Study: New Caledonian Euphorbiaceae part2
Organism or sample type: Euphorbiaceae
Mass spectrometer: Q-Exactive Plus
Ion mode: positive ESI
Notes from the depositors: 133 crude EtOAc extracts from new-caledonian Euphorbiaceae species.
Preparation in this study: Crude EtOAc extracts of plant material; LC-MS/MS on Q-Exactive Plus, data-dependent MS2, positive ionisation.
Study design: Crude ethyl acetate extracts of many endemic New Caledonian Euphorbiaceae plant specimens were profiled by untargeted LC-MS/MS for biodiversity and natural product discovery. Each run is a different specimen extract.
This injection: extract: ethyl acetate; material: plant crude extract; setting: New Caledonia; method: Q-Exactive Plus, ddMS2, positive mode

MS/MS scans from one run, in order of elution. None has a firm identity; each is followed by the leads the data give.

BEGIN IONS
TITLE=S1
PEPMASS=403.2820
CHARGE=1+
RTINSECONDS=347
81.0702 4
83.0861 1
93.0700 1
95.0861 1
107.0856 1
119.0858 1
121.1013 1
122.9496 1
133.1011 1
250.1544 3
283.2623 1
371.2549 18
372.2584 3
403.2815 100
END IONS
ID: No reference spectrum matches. No formula scored well. Fragments with one fitting formula: 107.0856 C8H11+, 95.0861 C7H11+, 93.0700 C7H9+, 81.0702 C6H9+.

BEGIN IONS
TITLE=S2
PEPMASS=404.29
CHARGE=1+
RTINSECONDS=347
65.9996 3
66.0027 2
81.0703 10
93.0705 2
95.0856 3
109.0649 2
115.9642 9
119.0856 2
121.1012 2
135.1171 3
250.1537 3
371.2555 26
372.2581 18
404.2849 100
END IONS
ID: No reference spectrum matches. No formula scored well. Fragments with one fitting formula: 119.0856 C9H11+, 109.0649 C7H9O+, 95.0856 C7H11+, 93.0705 C7H9+, 81.0703 C6H9+.

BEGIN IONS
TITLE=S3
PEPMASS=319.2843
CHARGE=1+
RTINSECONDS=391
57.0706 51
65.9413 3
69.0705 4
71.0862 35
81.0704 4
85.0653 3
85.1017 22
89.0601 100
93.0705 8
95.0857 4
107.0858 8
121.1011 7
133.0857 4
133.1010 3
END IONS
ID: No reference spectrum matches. No formula scored well. Fragments with one fitting formula: 107.0858 C8H11+, 89.0601 C4H9O2+, 85.1017 C6H13+. Often a marker: 89.0601 (polyethylene glycol unit); isomers are possible.

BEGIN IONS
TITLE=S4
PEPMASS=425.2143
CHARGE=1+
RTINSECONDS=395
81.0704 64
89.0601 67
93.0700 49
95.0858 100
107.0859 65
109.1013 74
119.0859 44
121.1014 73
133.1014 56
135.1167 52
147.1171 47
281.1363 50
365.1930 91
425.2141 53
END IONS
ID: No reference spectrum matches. No formula scored well. Fragments with one fitting formula: 119.0859 C9H11+, 109.1013 C8H13+, 107.0859 C8H11+, 95.0858 C7H11+, 93.0700 C7H9+, 89.0601 C4H9O2+, 81.0704 C6H9+. Often a marker: 89.0601 (polyethylene glycol unit); isomers are possible.

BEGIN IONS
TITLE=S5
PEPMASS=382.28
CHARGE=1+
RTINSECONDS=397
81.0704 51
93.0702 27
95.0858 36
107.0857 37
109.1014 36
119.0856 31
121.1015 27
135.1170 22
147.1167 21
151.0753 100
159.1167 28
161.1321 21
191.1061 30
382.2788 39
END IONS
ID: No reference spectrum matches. No formula scored well. Fragments with one fitting formula: 119.0856 C9H11+, 109.1014 C8H13+, 107.0857 C8H11+, 95.0858 C7H11+, 93.0702 C7H9+, 81.0704 C6H9+.

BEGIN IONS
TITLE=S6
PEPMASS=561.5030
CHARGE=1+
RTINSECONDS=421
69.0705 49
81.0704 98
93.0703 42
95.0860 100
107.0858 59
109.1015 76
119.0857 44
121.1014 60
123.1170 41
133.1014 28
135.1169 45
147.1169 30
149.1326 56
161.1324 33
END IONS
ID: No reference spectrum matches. No formula scored well. Fragments with one fitting formula: 161.1324 C12H17+, 149.1326 C11H17+, 119.0857 C9H11+, 109.1015 C8H13+, 107.0858 C8H11+, 95.0860 C7H11+, 93.0703 C7H9+, 81.0704 C6H9+.

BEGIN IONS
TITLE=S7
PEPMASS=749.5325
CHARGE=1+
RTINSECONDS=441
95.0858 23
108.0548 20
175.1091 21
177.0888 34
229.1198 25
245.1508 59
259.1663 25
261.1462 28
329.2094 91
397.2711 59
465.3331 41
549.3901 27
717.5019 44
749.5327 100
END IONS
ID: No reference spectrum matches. No formula scored well. Fragments with one fitting formula: 95.0858 C7H11+.

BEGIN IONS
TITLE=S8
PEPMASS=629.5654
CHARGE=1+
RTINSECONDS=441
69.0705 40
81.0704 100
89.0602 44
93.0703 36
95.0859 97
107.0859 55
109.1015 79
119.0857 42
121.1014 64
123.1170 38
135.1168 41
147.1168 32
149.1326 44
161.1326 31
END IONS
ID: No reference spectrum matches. No formula scored well. Fragments with one fitting formula: 161.1326 C12H17+, 149.1326 C11H17+, 119.0857 C9H11+, 109.1015 C8H13+, 107.0859 C8H11+, 95.0859 C7H11+, 93.0703 C7H9+, 89.0602 C4H9O2+, 81.0704 C6H9+. Often a marker: 89.0602 (polyethylene glycol unit); isomers are possible.

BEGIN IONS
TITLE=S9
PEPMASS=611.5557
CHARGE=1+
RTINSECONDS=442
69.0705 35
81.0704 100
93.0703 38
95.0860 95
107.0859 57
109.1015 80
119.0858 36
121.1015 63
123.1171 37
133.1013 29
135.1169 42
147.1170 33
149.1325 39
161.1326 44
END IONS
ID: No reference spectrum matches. No formula scored well. Fragments with one fitting formula: 161.1326 C12H17+, 149.1325 C11H17+, 119.0858 C9H11+, 109.1015 C8H13+, 107.0859 C8H11+, 95.0860 C7H11+, 93.0703 C7H9+, 81.0704 C6H9+.

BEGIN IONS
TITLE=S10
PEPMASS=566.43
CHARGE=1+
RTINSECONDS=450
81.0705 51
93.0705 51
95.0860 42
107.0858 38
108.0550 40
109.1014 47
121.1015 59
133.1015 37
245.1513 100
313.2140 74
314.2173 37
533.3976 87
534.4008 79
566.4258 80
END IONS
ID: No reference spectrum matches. No formula scored well. Fragments with one fitting formula: 109.1014 C8H13+, 107.0858 C8H11+, 95.0860 C7H11+, 93.0705 C7H9+.

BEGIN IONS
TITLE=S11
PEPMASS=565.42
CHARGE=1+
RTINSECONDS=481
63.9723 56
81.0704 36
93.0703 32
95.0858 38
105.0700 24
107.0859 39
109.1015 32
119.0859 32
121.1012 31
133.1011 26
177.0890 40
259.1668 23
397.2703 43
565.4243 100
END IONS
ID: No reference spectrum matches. No formula scored well. Fragments with one fitting formula: 119.0859 C9H11+, 109.1015 C8H13+, 107.0859 C8H11+, 105.0700 C8H9+, 95.0858 C7H11+, 93.0703 C7H9+, 81.0704 C6H9+.

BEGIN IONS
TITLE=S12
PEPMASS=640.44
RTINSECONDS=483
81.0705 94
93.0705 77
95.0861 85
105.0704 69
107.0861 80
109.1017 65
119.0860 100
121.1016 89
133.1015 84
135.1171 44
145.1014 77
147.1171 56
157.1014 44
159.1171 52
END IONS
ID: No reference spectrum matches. No formula scored well. Fragments with one fitting formula: 157.1014 C12H13+, 119.0860 C9H11+, 109.1017 C8H13+, 107.0861 C8H11+, 105.0704 C8H9+, 95.0861 C7H11+, 93.0705 C7H9+.

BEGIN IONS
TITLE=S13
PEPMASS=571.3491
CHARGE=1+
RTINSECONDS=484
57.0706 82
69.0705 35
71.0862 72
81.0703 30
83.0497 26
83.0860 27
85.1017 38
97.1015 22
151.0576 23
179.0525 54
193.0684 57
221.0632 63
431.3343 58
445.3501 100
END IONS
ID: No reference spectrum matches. No formula scored well. Fragments with one fitting formula: 97.1015 C7H13+, 85.1017 C6H13+, 83.0860 C6H11+, 83.0497 C5H7O+, 81.0703 C6H9+.

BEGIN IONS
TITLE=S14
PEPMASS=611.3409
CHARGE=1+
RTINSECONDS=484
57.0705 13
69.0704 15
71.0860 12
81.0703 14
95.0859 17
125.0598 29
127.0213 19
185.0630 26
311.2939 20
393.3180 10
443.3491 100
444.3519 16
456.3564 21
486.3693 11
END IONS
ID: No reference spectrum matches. No formula scored well. Fragments with one fitting formula: 125.0598 C7H9O2+, 95.0859 C7H11+, 81.0703 C6H9+, 71.0860 C5H11+, 69.0704 C5H9+.

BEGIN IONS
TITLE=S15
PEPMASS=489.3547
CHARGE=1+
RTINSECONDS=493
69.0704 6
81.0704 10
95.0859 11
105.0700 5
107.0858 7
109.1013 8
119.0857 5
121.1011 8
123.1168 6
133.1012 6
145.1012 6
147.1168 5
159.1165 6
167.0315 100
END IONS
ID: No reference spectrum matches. No formula scored well. Fragments with one fitting formula: 109.1013 C8H13+, 107.0858 C8H11+, 95.0859 C7H11+, 81.0704 C6H9+, 69.0704 C5H9+.

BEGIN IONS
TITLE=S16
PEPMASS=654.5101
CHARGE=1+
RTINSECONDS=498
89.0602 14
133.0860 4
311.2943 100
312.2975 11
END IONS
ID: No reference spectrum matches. No formula scored well. Fragments with one fitting formula: 89.0602 C4H9O2+.

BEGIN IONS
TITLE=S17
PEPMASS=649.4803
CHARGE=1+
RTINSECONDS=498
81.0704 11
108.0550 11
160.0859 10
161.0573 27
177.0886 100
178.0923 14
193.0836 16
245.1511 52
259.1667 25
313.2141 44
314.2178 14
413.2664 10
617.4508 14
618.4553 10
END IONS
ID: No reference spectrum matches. No formula scored well. Fragments with one fitting formula: 81.0704 C6H9+.

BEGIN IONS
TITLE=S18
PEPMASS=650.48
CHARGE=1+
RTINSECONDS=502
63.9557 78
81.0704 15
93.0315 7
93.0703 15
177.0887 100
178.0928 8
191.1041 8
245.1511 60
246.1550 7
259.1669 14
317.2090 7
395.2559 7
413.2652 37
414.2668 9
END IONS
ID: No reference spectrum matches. No formula scored well. Fragments with one fitting formula: 93.0703 C7H9+, 81.0704 C6H9+.

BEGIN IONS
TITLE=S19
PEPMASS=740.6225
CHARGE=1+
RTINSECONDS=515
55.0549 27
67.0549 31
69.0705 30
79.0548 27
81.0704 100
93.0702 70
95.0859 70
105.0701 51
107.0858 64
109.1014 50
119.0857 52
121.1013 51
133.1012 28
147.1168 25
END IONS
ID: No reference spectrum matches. No formula scored well. Fragments with one fitting formula: 119.0857 C9H11+, 109.1014 C8H13+, 107.0858 C8H11+, 105.0701 C8H9+, 95.0859 C7H11+, 93.0702 C7H9+, 81.0704 C6H9+, 79.0548 C6H7+.

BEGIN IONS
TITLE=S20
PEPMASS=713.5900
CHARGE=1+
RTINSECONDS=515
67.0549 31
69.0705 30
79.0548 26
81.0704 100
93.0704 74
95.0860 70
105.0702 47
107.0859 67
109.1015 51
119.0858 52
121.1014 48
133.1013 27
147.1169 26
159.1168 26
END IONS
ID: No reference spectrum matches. No formula scored well. Fragments with one fitting formula: 119.0858 C9H11+, 109.1015 C8H13+, 107.0859 C8H11+, 105.0702 C8H9+, 95.0860 C7H11+, 93.0704 C7H9+, 81.0704 C6H9+, 79.0548 C6H7+.

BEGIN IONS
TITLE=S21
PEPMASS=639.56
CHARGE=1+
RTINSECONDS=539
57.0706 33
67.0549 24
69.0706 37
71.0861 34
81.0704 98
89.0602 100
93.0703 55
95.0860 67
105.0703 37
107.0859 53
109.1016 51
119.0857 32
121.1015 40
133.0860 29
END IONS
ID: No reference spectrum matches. No formula scored well. Fragments with one fitting formula: 119.0857 C9H11+, 109.1016 C8H13+, 107.0859 C8H11+, 105.0703 C8H9+, 95.0860 C7H11+, 93.0703 C7H9+, 89.0602 C4H9O2+, 81.0704 C6H9+, 71.0861 C5H11+. Often a marker: 89.0602 (polyethylene glycol unit); isomers are possible.

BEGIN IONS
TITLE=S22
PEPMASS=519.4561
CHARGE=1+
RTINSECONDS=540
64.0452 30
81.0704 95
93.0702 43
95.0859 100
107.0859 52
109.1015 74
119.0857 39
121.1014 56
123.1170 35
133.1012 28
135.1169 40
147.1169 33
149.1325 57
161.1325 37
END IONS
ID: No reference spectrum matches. No formula scored well. Fragments with one fitting formula: 161.1325 C12H17+, 149.1325 C11H17+, 119.0857 C9H11+, 109.1015 C8H13+, 107.0859 C8H11+, 95.0859 C7H11+, 93.0702 C7H9+, 81.0704 C6H9+.

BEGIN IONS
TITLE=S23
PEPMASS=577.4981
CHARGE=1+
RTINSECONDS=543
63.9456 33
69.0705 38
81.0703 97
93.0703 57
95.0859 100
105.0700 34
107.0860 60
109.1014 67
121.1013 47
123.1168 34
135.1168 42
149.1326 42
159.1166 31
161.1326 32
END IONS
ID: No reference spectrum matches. No formula scored well. Fragments with one fitting formula: 161.1326 C12H17+, 149.1326 C11H17+, 109.1014 C8H13+, 107.0860 C8H11+, 105.0700 C8H9+, 95.0859 C7H11+, 93.0703 C7H9+, 81.0703 C6H9+.

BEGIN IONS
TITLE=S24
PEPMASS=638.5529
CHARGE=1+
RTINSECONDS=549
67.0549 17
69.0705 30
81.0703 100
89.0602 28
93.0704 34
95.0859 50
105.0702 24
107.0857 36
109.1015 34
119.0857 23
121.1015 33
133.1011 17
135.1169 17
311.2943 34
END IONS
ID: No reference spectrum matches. No formula scored well. Fragments with one fitting formula: 119.0857 C9H11+, 109.1015 C8H13+, 107.0857 C8H11+, 105.0702 C8H9+, 95.0859 C7H11+, 93.0704 C7H9+, 89.0602 C4H9O2+, 81.0703 C6H9+. Often a marker: 89.0602 (polyethylene glycol unit); isomers are possible.

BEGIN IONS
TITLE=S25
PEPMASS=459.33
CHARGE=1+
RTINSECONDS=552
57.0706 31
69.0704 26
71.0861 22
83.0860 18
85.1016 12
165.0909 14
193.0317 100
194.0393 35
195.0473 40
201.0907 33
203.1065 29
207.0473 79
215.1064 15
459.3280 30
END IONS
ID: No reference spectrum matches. No formula scored well. Fragments with one fitting formula: 85.1016 C6H13+, 83.0860 C6H11+, 71.0861 C5H11+, 69.0704 C5H9+.

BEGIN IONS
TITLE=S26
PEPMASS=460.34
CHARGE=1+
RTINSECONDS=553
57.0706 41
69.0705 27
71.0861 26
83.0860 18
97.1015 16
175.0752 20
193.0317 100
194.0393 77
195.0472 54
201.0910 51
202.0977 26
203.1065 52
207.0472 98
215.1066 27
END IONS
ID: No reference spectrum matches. No formula scored well. Fragments with one fitting formula: 97.1015 C7H13+, 83.0860 C6H11+, 71.0861 C5H11+.

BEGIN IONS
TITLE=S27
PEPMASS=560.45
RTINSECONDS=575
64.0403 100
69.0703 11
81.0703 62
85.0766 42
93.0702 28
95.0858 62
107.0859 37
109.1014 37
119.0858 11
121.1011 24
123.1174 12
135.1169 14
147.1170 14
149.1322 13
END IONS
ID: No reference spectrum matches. No formula scored well. Fragments with one fitting formula: 149.1322 C11H17+, 119.0858 C9H11+, 109.1014 C8H13+, 107.0859 C8H11+, 95.0858 C7H11+, 93.0702 C7H9+, 85.0766 C4H9N2+, 81.0703 C6H9+, 69.0703 C5H9+.

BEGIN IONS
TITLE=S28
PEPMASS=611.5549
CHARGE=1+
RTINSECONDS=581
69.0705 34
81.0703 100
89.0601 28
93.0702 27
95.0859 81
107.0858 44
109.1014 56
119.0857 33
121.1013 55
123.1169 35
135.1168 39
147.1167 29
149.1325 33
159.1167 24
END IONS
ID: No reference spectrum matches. No formula scored well. Fragments with one fitting formula: 149.1325 C11H17+, 119.0857 C9H11+, 109.1014 C8H13+, 107.0858 C8H11+, 95.0859 C7H11+, 93.0702 C7H9+, 89.0601 C4H9O2+, 81.0703 C6H9+. Often a marker: 89.0601 (polyethylene glycol unit); isomers are possible.

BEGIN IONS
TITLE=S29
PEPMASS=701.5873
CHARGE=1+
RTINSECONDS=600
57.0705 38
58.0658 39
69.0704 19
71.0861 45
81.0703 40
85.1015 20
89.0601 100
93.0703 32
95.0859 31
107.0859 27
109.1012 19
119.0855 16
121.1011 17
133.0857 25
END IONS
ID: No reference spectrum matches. No formula scored well. Fragments with one fitting formula: 119.0855 C9H11+, 109.1012 C8H13+, 107.0859 C8H11+, 95.0859 C7H11+, 93.0703 C7H9+, 89.0601 C4H9O2+, 85.1015 C6H13+, 81.0703 C6H9+, 71.0861 C5H11+, 69.0704 C5H9+. Often a marker: 89.0601 (polyethylene glycol unit); isomers are possible.
